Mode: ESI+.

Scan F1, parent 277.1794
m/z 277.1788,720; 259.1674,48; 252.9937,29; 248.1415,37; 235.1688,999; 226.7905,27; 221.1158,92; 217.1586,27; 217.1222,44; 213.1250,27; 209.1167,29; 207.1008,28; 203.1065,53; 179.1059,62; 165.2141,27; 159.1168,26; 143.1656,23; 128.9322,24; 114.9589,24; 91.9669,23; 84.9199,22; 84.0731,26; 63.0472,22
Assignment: Likely formula C17H24O3 ([M+H]+, ion C17H25O3+). Elutes at 961 s.
Peak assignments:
m/z 277.1788 C17H25O3+ precursor
m/z 235.1688 C15H23O2+ (loss of C2H2O)
m/z 221.1158 C13H17O3+ (loss of C4H8)
m/z 217.1222 C14H17O2+ (loss of C3H8O)
m/z 203.1065 C13H15O2+ (loss of C4H10O)
m/z 179.1059 C11H15O2+ (loss of C6H10O)
Candidates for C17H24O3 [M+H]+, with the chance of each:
(3,6-ditert-butyl-2-formylphenyl) acetate, CC(=O)Oc1c(C(C)(C)C)ccc(C(C)(C)C)c1C=O 0.09
(2,6-ditert-butyl-4-formylphenyl) acetate, CC(=O)Oc1c(C(C)(C)C)cc(C=O)cc1C(C)(C)C 0.04
CC(=O)OC=C1C=C(C(C)(C)C)C(=O)C(C(C)(C)C)=C1 0.03
something else 0.84

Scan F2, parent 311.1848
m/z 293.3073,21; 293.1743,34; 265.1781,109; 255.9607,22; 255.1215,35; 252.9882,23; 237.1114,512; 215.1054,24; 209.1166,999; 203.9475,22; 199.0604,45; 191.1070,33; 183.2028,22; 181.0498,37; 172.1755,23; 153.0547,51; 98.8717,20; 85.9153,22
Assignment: Likely formula C17H26O5 ([M+H]+, ion C17H27O5+). Elutes at 807 s.
Peak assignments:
m/z 265.1781 C16H25O3+ (loss of CH2O2)
m/z 237.1114 C13H17O4+ (loss of C4H10O)
m/z 209.1166 C12H17O3+
m/z 199.0604 C9H11O5+
m/z 153.0547 C8H9O3+

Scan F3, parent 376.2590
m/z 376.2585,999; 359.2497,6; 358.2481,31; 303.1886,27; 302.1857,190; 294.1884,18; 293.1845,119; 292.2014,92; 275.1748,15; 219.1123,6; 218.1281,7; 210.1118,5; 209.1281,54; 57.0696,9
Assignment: Likely CC(C)(C)C(=O)Nc1cc(NC(=O)C(C)(C)C)cc(NC(=O)C(C)(C)C)c1 (C21H33N3O3, [M+H]+). Elutes at 936 s.
Peak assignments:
m/z 376.2585 C21H34N3O3+ precursor
m/z 358.2481 C21H32N3O2+ (loss of H2O)
m/z 302.1857 C17H24N3O2+ (loss of C4H10O)
m/z 293.1845 C16H25N2O3+ (loss of C5H9N)
m/z 292.2014 C16H26N3O2+ from *Nc1cc(NC(=O)C(C)(C)C)cc(NC(=O)C(C)(C)C)c1
m/z 275.1748 C16H23N2O2+ from *c1cc(NC(=O)C(C)(C)C)cc(NC(=O)C(C)(C)C)c1
m/z 209.1281 C11H17N2O2+
m/z 57.0696 C4H9+ from *C(C)(C)C
Candidates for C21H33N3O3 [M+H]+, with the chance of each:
CC(C)(C)C(=O)Nc1cc(NC(=O)C(C)(C)C)cc(NC(=O)C(C)(C)C)c1 0.76
something else 0.24

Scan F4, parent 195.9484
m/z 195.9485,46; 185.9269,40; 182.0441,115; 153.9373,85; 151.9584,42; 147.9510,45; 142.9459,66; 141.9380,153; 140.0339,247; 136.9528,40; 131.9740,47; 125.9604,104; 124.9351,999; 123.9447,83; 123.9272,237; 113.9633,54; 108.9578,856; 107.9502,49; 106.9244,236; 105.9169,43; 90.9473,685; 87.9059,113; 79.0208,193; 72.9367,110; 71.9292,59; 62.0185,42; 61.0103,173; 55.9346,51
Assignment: Likely inorganic or metal-containing ion. Elutes at 813 s.

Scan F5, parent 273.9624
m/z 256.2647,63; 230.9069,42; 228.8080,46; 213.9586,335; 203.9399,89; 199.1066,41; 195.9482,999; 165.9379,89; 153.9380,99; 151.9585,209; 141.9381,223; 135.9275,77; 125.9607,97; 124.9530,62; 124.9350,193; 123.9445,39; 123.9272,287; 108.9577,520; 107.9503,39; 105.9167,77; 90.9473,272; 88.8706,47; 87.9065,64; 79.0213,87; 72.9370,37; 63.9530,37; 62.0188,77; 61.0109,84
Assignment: Likely inorganic or metal-containing ion. Elutes at 823 s.

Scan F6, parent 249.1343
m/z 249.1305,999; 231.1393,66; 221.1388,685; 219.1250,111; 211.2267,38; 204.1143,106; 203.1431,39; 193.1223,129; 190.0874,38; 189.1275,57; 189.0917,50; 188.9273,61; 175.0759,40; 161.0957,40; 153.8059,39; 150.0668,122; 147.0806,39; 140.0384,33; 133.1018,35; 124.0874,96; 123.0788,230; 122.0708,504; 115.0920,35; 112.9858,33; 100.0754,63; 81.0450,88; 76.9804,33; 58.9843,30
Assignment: Precursor loses CO to 221.1388. Ranked ion formulas (unconfirmed): C12H17N4O2+ (score 0.76, explains 57%). If C12H17N4O2+: main product ions: 147.0806 C10H11O+, 124.0874 C6H10N3+, 122.0708 C6H8N3+, 100.0754 C5H10NO+, 81.0450 C4H5N2+. Elutes at 953 s.

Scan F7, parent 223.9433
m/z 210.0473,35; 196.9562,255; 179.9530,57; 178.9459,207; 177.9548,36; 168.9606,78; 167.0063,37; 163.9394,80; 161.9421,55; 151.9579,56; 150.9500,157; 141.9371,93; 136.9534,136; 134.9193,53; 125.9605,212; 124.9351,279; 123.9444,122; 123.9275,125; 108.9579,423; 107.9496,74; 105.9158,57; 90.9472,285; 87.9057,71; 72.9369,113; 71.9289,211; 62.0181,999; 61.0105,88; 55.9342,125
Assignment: Likely inorganic or metal-containing ion. Elutes at 788 s.

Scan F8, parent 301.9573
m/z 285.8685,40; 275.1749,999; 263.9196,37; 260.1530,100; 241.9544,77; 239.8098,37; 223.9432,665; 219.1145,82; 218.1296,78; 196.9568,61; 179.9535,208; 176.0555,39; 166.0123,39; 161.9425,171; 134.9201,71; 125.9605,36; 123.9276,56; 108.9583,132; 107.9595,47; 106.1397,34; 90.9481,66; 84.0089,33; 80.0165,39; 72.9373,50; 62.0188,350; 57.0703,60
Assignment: Likely inorganic or metal-containing ion. Elutes at 922 s.

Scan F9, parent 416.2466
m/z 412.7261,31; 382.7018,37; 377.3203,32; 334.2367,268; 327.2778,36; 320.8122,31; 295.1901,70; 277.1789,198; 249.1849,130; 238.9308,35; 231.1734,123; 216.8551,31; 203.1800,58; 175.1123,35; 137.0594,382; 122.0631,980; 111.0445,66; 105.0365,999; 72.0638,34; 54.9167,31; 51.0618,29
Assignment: Ranked ion formulas (unconfirmed): C21H38NO5S+ (score 0.52, explains 66%). Top candidate: [M+H]+ of C21H37NO5S. If C21H38NO5S+: peaks explained: 334.2367 C20H32NO3+, 295.1901 C17H27O4+, 277.1789 C17H25O3+, 249.1849 C16H25O2+, 231.1734 C16H23O+, 137.0594 C8H9O2+, 122.0631 C4H12NOS+, 111.0445 C6H7O2+, 105.0365 C4H9OS+. Elutes at 791 s.

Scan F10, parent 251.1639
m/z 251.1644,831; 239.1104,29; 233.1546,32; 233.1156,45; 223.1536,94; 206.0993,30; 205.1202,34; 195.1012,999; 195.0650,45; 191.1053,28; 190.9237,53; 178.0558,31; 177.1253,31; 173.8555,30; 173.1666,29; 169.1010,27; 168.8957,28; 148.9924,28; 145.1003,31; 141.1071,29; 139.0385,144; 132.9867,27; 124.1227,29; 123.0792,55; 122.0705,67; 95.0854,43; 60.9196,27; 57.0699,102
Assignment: Likely formula C15H22O3 ([M+H]+, ion C15H23O3+). A better scan would help confirm this. Elutes at 904 s.
Peak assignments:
m/z 251.1644 C15H23O3+ precursor
m/z 195.1012 C11H15O3+ (loss of C4H8)
m/z 139.0385 C7H7O3+
m/z 123.0792 C8H11O+
m/z 95.0854 C7H11+
m/z 57.0699 C4H9+

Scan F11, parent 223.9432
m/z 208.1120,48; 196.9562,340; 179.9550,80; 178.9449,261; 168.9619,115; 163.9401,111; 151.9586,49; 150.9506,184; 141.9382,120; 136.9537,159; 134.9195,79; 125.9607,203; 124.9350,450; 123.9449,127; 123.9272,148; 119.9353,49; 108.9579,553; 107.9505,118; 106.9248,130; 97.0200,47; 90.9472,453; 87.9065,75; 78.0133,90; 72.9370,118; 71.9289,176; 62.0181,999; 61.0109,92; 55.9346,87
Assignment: Likely inorganic or metal-containing ion. Elutes at 811 s.

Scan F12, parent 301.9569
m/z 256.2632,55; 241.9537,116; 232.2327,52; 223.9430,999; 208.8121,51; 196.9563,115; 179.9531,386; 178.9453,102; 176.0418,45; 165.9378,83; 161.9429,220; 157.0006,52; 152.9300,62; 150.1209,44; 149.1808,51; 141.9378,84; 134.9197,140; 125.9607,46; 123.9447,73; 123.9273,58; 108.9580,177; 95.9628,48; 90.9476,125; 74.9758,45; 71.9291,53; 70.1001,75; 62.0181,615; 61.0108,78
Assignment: Likely inorganic or metal-containing ion. Elutes at 862 s.

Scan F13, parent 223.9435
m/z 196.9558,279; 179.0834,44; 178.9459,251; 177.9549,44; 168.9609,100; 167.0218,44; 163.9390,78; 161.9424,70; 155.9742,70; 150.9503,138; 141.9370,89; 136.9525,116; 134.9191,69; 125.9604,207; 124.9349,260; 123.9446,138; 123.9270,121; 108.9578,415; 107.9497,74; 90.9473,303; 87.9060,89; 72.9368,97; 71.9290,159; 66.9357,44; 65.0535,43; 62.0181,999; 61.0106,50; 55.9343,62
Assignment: Likely inorganic or metal-containing ion. Elutes at 931 s.

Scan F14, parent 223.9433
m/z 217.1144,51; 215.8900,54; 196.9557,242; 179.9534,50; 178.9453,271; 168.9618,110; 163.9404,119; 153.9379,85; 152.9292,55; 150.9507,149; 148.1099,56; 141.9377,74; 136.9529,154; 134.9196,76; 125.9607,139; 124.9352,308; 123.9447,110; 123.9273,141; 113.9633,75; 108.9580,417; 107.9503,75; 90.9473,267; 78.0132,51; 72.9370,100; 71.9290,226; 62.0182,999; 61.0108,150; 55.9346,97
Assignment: Likely inorganic or metal-containing ion. Elutes at 962 s.

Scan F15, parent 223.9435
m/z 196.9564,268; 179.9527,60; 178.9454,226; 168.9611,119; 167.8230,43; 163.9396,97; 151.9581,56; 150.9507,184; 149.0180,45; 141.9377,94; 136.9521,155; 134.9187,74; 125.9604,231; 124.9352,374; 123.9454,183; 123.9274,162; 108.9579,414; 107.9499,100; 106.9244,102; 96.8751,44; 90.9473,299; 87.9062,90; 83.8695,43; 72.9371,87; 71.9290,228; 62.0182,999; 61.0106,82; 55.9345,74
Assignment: Likely inorganic or metal-containing ion. Elutes at 884 s.

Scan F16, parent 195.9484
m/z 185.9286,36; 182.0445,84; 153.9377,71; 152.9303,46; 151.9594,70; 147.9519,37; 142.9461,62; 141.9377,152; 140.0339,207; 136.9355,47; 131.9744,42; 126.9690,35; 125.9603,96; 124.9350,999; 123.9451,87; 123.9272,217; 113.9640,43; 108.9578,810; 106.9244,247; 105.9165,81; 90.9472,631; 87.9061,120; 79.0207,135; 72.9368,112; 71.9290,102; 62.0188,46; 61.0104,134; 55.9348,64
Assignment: Likely inorganic or metal-containing ion. Elutes at 871 s.

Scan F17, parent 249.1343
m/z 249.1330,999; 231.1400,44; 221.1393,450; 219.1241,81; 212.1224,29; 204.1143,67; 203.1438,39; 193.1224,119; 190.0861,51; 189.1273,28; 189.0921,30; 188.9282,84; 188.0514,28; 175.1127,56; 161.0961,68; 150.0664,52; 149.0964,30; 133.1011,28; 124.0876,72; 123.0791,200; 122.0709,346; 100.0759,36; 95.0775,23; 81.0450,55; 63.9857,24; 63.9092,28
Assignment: Likely formula C12H16N4O2 ([M+H]+, ion C12H17N4O2+). Elutes at 868 s.
Peak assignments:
m/z 249.1330 C12H17N4O2+ precursor
m/z 219.1241 C11H15N4O+ (loss of CH2O)
m/z 190.0861 C11H12NO2+ (loss of CH5N3)
m/z 150.0664 C7H8N3O+ (loss of C5H9NO)
m/z 149.0964 C10H13O+
m/z 133.1011 C10H13+
m/z 123.0791 C6H9N3+•
m/z 122.0709 C6H8N3+
m/z 100.0759 C5H10NO+
m/z 81.0450 C4H5N2+
Candidates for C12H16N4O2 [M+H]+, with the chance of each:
CC(=CC=CO)N(C=O)Cc1cnc(C)nc1N (in silico) 0.13
something else 0.87

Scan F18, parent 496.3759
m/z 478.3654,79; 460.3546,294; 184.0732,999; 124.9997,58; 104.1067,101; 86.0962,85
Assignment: Likely formula C25H54NO6P ([M+H]+, ion C25H55NO6P+). Elutes at 911 s.
Peak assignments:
m/z 478.3654 C25H53NO5P+ (loss of H2O)
m/z 460.3546 C25H51NO4P+ (loss of 2 H2O)
m/z 184.0732 C5H15NO4P+
m/z 124.9997 C2H6O4P+
m/z 104.1067 C5H14NO+
m/z 86.0962 C5H12N+
Candidates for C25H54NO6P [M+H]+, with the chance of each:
1-O-hexadecyl-2-C-methyl-3-phosphatidylcholine, CCCCCCCCCCCCCCCCOCC(C)(O)COP(=O)([O-])OCC[N+](C)(C)C 0.30
1-O-Hexadecyl-2-O-methyl-rac-glycero-3-phosphocholine, CCCCCCCCCCCCCCCCOCC(COP(=O)([O-])OCC[N+](C)(C)C)OC 0.06
something else 0.64

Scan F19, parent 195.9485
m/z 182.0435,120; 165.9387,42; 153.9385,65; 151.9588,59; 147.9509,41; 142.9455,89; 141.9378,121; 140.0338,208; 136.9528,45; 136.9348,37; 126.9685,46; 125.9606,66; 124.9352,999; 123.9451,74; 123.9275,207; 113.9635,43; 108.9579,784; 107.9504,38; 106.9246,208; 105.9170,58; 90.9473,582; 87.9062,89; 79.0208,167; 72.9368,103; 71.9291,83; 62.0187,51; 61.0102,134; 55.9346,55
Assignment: Likely inorganic or metal-containing ion. Elutes at 948 s.

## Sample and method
Instrument: LTQ Orbitrap Elite
Material: palytoxin standard
Run type: standard
Data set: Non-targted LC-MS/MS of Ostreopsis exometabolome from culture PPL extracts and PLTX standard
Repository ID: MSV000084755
